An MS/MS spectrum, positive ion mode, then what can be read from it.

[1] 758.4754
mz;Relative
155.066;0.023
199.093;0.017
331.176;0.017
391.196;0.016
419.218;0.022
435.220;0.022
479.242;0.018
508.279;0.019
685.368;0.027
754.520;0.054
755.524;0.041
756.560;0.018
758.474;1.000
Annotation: The ion is C32H72NO18+. Another ion of the same compound would help confirm this. Observed at 774 s.

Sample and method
Organism or sample type: Citrus sinensis
MS platform: maXis 4G
Sample: material: leaf; extract: ethanol (100%)
Project: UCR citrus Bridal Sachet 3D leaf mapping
